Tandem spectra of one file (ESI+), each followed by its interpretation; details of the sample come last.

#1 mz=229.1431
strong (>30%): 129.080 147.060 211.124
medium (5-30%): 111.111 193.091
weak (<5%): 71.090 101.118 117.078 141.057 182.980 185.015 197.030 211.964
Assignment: Ion formula C12H21O4+; adduct and structure open. A better scan would help confirm this. Some main peaks are unassigned, so the spectrum may be mixed. Retention 1.1 min.

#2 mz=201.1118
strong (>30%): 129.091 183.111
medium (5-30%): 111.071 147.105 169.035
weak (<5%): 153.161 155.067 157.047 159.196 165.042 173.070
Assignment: Tentative composition C10H17O4+. A better scan would help confirm this. Some main peaks are unassigned, so the spectrum may be mixed. Retention 1.1 min.

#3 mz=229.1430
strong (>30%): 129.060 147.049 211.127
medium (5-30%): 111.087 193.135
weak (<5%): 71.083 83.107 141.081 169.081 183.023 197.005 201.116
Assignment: Tentative composition C12H21O4+. A better scan would help confirm this. Some main peaks are unassigned, so the spectrum may be mixed. Retention 1.2 min.

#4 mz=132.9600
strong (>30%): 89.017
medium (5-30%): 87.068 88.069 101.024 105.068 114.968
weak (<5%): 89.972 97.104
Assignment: Likely inorganic or metal-containing ion. A better scan would help confirm this. Estimated probability 0.78. Retention 1.2 min.

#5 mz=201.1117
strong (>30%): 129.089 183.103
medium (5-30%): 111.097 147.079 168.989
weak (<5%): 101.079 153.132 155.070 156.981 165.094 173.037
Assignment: Tentative composition C10H17O4+. A better scan would help confirm this. Some main peaks are unassigned, so the spectrum may be mixed. Retention 1.2 min.

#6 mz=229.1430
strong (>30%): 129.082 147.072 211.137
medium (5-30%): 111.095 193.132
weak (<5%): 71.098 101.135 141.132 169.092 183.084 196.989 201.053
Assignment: Tentative composition C12H21O4+. A better scan would help confirm this. Some main peaks are unassigned, so the spectrum may be mixed. Retention 1.2 min.

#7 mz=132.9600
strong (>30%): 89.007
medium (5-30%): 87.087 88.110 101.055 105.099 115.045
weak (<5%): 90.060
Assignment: Likely inorganic or metal-containing ion. A better scan would help confirm this. Estimated probability 0.78. Retention 1.2 min.

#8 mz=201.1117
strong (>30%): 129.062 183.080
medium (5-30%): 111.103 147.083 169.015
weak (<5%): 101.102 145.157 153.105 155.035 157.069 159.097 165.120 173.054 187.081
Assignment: Tentative composition C10H17O4+. A better scan would help confirm this. Some main peaks are unassigned, so the spectrum may be mixed. Retention 1.2 min.

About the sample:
Organism: Homo sapiens
MS platform: LTQ Orbitrap Velos (Thermo Scientific)
Study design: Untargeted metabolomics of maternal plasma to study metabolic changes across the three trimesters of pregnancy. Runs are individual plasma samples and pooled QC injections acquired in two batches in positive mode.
Sample metadata: material: maternal plasma
Data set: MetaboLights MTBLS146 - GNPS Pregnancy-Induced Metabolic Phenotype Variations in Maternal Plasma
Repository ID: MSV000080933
